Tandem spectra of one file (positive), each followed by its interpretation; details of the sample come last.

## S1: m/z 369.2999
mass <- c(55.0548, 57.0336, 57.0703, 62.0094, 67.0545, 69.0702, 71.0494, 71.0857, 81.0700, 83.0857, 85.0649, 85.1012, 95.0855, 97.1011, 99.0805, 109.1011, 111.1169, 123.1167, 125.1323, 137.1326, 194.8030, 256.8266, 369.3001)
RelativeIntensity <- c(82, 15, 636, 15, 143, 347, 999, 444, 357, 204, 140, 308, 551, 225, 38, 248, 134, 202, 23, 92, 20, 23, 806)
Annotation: Ion formula probably C22H41O4+. Retention time: 534 s.
Peak formulas, by exact mass: 55.0548 C4H7+; 57.0703 C4H9+; 67.0545 C5H7+; 69.0702 C5H9+; 71.0494 C4H7O+; 71.0857 C5H11+; 81.0700 C6H9+; 83.0857 C6H11+; 85.0649 C5H9O+; 85.1012 C6H13+; 95.0855 C7H11+; 97.1011 C7H13+; 109.1011 C8H13+; 111.1169 C8H15+; 123.1167 C9H15+; 137.1326 C10H17+; 369.3001 precursor

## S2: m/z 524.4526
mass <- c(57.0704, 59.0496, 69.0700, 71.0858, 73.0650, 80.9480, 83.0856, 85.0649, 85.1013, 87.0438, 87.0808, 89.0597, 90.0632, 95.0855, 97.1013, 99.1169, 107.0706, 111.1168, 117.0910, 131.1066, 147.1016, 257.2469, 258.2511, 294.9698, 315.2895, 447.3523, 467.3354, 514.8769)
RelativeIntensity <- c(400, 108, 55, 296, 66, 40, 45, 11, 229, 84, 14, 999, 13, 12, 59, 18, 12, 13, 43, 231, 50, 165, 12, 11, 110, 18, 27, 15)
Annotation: Ion C28H62NO7+, likely [M+NH4]+ of C28H58O7; structure open. Likely class: Organooxygen compounds. Retention time: 534 s.
Peak formulas, by exact mass: 57.0704 C4H9+; 59.0496 C3H7O+; 69.0700 C5H9+; 71.0858 C5H11+; 73.0650 C4H9O+; 83.0856 C6H11+; 85.1013 C6H13+; 87.0438 C4H7O2+; 97.1013 C7H13+; 117.0910 C6H13O2+; 131.1066 C7H15O2+; 147.1016 C7H15O3+; 257.2469 C16H33O2+
Candidates for C28H58O7 [M+NH4]+, with the chance of each: CCCCCCCCCCCCOCC(C)OCC(C)OCC(C)OCC(C)OCCOCCO, p=0.16; not listed, p=0.84

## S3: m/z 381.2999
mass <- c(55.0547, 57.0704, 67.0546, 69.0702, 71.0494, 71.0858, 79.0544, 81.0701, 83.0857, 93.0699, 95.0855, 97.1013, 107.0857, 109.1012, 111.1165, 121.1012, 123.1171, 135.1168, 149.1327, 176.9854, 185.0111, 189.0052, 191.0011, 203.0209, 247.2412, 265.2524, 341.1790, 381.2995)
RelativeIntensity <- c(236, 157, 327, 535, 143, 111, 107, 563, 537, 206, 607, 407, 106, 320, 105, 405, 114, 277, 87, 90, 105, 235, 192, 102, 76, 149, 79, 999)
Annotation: Ion formula probably C23H41O4+. Retention time: 534 s.
Peak formulas, by exact mass: 55.0547 C4H7+; 57.0704 C4H9+; 67.0546 C5H7+; 69.0702 C5H9+; 71.0494 C4H7O+; 71.0858 C5H11+; 79.0544 C6H7+; 81.0701 C6H9+; 83.0857 C6H11+; 93.0699 C7H9+; 95.0855 C7H11+; 97.1013 C7H13+; 107.0857 C8H11+; 109.1012 C8H13+; 111.1165 C8H15+; 121.1012 C9H13+; 123.1171 C9H15+; 135.1168 C10H15+; 149.1327 C11H17+; 247.2412 C18H31+; 265.2524 C18H33O+; 381.2995 precursor

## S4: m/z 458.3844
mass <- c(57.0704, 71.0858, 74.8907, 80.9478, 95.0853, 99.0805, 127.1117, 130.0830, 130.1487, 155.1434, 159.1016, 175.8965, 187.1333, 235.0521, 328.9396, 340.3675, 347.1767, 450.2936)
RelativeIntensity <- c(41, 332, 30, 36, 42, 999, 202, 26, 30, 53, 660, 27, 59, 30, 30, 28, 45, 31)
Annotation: Tentative formulas, best first: C26H52NO5+, score 0.86. Assuming C26H52NO5+: fragments: 187.1333 C10H19O3+, 159.1016 C8H15O3+, 155.1434 C10H19O+, 127.1117 C8H15O+, 99.0805 C6H11O+, 95.0853 C7H11+, 71.0858 C5H11+, 57.0704 C4H9+. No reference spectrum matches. Retention time: 534 s.

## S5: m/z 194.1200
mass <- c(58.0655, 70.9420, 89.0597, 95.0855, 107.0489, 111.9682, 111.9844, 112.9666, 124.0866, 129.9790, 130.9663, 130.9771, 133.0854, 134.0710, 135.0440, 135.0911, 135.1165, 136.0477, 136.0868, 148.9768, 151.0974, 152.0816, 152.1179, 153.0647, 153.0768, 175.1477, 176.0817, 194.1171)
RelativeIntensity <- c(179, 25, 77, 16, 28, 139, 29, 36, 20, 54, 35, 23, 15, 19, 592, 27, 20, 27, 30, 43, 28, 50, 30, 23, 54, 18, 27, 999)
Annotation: Small ions: 89.0597 C4H9O2+, 58.0655 C3H8N+. No confident formula. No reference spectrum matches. Retention time: 537 s.

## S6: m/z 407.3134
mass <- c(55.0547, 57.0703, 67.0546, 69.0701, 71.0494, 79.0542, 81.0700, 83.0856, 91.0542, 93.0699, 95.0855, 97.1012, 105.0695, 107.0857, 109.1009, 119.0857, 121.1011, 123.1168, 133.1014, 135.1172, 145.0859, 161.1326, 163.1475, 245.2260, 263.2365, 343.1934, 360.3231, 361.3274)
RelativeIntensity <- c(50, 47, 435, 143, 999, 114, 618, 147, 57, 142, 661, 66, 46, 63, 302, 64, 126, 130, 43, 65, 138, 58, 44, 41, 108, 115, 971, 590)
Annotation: Small ions: 161.1326 C12H17+, 145.0859 C7H13O3+, 135.1172 C10H15+, 123.1168 C9H15+, 121.1011 C9H13+, 119.0857 C9H11+, 109.1009 C8H13+, 107.0857 C8H11+, 97.1012 C7H13+, 95.0855 C7H11+, 93.0699 C7H9+, 91.0542 C7H7+, 83.0856 C6H11+, 81.0700 C6H9+, 79.0542 C6H7+, 71.0494 C4H7O+, 69.0701 C5H9+, 67.0546 C5H7+, 55.0547 C4H7+. No confident formula. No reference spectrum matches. Retention time: 537 s.

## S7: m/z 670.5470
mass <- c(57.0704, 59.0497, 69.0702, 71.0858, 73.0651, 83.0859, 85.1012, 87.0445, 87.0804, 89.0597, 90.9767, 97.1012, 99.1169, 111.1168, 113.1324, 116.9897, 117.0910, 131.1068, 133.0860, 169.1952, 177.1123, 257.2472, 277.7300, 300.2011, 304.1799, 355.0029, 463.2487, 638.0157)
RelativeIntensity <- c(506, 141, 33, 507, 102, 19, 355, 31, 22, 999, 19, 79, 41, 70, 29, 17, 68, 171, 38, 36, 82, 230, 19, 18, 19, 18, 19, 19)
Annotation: Ion C35H76NO10+, likely [M+NH4]+ of C35H72O10; structure open. Likely class: Organooxygen compounds. Retention time: 537 s.
Peak formulas, by exact mass: 57.0704 C4H9+; 59.0497 C3H7O+; 71.0858 C5H11+; 73.0651 C4H9O+; 85.1012 C6H13+; 97.1012 C7H13+; 99.1169 C7H15+; 111.1168 C8H15+; 117.0910 C6H13O2+; 131.1068 C7H15O2+; 257.2472 C16H33O2+
Candidates for C35H72O10 [M+NH4]+, with the chance of each: CCCCCCCCCCCCOCC(C)OCC(C)OCC(C)OCC(C)OCC(C)OCCOCCOCCOCCO, p=0.07; CCCCCCCCCCCCOCCOCCOCCOCCOCCOCCOCCOCCOCCOCCCCC, p=0.07; CCCCCCCCCCCCOCCOCCOCCOCCOC(C)COC(C)COC(C)COC(C)COC(C)CO, p=0.05; CCCCCCCCCCCCOCCOCCOCCOCCOCCOCCOCCOCCOCCOCC(C)CC, p=0.05; not listed, p=0.76

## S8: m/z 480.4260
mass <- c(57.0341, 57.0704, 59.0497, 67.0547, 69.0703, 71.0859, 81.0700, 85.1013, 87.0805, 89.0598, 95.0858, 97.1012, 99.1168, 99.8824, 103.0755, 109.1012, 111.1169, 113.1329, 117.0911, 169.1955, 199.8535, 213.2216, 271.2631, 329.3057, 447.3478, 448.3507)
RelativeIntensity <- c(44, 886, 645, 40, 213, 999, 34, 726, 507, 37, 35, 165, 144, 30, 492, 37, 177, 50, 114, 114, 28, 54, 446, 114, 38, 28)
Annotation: Ion C26H58NO6+, likely [M+NH4]+ of C26H54O6; structure open. Likely class: Organooxygen compounds. Retention time: 538 s.
Peak formulas, by exact mass: 57.0341 C3H5O+; 57.0704 C4H9+; 59.0497 C3H7O+; 69.0703 C5H9+; 71.0859 C5H11+; 85.1013 C6H13+; 87.0805 C5H11O+; 97.1012 C7H13+; 99.1168 C7H15+; 103.0755 C5H11O2+; 111.1169 C8H15+; 113.1329 C8H17+; 117.0911 C6H13O2+; 169.1955 C12H25+; 213.2216 C14H29O+
Candidates for C26H54O6 [M+NH4]+, with the chance of each: CCCCCCCCCCCCOCCOCC(C)OCC(C)OCC(C)OCC(C)O (in silico), p=0.12; not listed, p=0.88

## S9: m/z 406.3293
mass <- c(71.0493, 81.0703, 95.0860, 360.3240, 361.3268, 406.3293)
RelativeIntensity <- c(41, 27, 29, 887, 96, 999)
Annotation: Ion formula probably C23H45NNaO3+. Retention time: 538 s.
Peak formulas, by exact mass: 71.0493 C4H7O+; 360.3240 C22H43NNaO+ loss of CH2O2; 406.3293 precursor

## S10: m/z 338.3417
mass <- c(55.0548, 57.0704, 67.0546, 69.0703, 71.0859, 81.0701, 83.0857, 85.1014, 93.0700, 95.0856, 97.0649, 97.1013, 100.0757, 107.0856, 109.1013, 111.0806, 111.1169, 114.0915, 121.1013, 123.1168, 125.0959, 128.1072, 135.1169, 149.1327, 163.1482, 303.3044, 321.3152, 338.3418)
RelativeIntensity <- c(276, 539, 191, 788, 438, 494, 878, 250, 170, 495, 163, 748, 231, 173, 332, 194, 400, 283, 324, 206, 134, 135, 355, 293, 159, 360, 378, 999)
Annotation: Ion C22H44NO+, likely [M+H]+ of C22H43NO; structure open. Likely class: Fatty Acyls. Retention time: 538 s.
Peak formulas, by exact mass: 55.0548 C4H7+; 57.0704 C4H9+; 67.0546 C5H7+; 69.0703 C5H9+; 71.0859 C5H11+; 81.0701 C6H9+; 83.0857 C6H11+; 85.1014 C6H13+; 93.0700 C7H9+; 95.0856 C7H11+; 97.0649 C6H9O+; 97.1013 C7H13+; 100.0757 C5H10NO+; 107.0856 C8H11+; 109.1013 C8H13+; 111.0806 C7H11O+; 111.1169 C8H15+; 114.0915 C6H12NO+; 121.1013 C9H13+; 123.1168 C9H15+; 125.0959 C8H13O+; 128.1072 C7H14NO+; 135.1169 C10H15+; 149.1327 C11H17+; 163.1482 C12H19+; 303.3044 C22H39+ loss of H2O + NH3; 321.3152 C22H41O+ loss of NH3; 338.3418 precursor

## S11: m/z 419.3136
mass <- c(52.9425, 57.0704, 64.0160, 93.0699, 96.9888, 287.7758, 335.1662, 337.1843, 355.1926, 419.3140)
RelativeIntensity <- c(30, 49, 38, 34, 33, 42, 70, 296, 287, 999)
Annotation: The ion is C24H44NaO4+. This scan alone may not settle the call. Retention time: 538 s.

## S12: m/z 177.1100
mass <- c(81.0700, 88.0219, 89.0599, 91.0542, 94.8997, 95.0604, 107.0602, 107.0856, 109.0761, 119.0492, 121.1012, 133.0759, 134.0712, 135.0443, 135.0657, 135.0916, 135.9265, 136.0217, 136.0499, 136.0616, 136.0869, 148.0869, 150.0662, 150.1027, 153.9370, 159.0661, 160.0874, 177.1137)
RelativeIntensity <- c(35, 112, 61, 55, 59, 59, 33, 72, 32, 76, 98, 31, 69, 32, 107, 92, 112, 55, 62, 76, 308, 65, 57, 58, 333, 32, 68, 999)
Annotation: Small ions: 109.0761 C6H9N2+, 95.0604 C5H7N2+. No confident formula. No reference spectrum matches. Retention time: 539 s.

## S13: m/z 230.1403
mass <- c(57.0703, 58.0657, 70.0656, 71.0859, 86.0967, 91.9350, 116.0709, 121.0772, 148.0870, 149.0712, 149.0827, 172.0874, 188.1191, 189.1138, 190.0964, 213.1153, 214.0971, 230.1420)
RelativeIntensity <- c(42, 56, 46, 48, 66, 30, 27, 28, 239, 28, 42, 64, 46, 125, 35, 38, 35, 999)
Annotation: Small ions: 148.0870 C8H10N3+, 116.0709 C5H10NO2+, 86.0967 C5H12N+, 71.0859 C5H11+, 70.0656 C4H8N+, 58.0657 C3H8N+, 57.0703 C4H9+. Possible markers: 86.0967 (leucine or isoleucine immonium), 70.0656 (proline immonium). Tentative formulas, best first: C12H16N5+, score 0.42. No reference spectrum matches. Retention time: 540 s.

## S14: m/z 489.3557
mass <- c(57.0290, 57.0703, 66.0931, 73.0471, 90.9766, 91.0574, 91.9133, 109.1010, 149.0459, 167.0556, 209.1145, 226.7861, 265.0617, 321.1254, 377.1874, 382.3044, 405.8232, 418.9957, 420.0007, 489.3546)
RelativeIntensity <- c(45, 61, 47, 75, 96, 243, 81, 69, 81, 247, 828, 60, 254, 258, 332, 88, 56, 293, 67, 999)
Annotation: Small ions: 149.0459 C6H5N4O+, 109.1010 C8H13+, 57.0703 C4H9+. No confident formula. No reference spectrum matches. Retention time: 540 s.

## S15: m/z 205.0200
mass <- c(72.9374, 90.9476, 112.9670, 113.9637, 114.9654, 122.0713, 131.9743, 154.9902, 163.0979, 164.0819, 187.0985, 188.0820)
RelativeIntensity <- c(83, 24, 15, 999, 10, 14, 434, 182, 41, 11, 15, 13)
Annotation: Likely inorganic or metal-containing ion. Retention time: 540 s.

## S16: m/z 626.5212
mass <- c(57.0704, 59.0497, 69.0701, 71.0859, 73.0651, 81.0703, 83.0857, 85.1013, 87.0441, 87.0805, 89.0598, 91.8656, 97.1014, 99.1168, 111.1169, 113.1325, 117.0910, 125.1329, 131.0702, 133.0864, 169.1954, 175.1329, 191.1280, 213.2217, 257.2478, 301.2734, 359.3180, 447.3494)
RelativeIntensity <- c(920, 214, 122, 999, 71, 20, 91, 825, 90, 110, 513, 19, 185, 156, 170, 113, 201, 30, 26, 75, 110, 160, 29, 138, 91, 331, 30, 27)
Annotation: [M+NH4]+ of C33H68O9; a weak lead is CCCCCCCCCCCCCCOCC(C)OCC(C)OCC(C)OCCOCCOCCOCCOCCO or something close to it. Likely class: Organooxygen compounds. Retention time: 541 s.
Peak formulas, by exact mass: 57.0704 C4H9+; 59.0497 C3H7O+; 69.0701 C5H9+; 71.0859 C5H11+; 73.0651 C4H9O+; 83.0857 C6H11+; 85.1013 C6H13+; 87.0441 C4H7O2+; 87.0805 C5H11O+; 97.1014 C7H13+; 99.1168 C7H15+; 111.1169 C8H15+; 113.1325 C8H17+; 117.0910 C6H13O2+; 169.1954 C12H25+; 175.1329 C9H19O3+; 213.2217 C14H29O+; 257.2478 C16H33O2+; 301.2734 C18H37O3+

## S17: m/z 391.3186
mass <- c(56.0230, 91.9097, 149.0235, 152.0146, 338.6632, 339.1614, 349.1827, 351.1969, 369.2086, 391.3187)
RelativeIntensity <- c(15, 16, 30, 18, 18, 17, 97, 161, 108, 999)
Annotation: The ion is C23H44NaO3+. This ion alone may not settle the call. Retention time: 541 s.

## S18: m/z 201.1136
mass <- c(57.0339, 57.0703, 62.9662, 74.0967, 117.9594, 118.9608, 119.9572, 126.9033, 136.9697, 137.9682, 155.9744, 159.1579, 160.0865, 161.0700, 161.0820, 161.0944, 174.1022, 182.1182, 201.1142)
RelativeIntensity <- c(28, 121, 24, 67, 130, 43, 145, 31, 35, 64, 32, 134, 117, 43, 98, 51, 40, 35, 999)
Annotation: Likely inorganic or metal-containing ion. This scan alone may not settle the call. Retention time: 542 s.

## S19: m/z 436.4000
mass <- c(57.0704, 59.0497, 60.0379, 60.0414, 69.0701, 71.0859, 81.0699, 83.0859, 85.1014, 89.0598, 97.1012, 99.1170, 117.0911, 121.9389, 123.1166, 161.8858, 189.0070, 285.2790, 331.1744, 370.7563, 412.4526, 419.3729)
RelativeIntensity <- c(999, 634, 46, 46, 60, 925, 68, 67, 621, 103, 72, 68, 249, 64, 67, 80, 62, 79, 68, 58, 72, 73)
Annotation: [M+NH4]+ of C24H50O5; a weak lead is CCCCCCCCCCCCOCC(C)OCC(C)OCC(C)OCC(C)O or something close to it. Likely class: Organooxygen compounds. Retention time: 542 s.
Peak formulas, by exact mass: 57.0704 C4H9+; 59.0497 C3H7O+; 69.0701 C5H9+; 71.0859 C5H11+; 81.0699 C6H9+; 83.0859 C6H11+; 85.1014 C6H13+; 97.1012 C7H13+; 99.1170 C7H15+; 117.0911 C6H13O2+; 123.1166 C9H15+; 419.3729 C24H51O5+ loss of NH3
Candidates for C24H50O5 [M+NH4]+, with the chance of each: CCCCCCCCCCCCOCC(C)OCC(C)OCC(C)OCC(C)O, p=0.55; 2-[2-[2-(2-dodecoxypropoxy)propoxy]propoxy]propan-1-ol, CCCCCCCCCCCCOC(C)COC(C)COC(C)COC(C)CO, p=0.21; not listed, p=0.24

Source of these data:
Source: Escherichia coli
Acquired on: Q Exactive
Preparation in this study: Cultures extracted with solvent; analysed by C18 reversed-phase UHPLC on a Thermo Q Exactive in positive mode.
Method: C18 RP-UHPLC positive, Q Exactive
Dataset: cheese cultures - Jan 2018
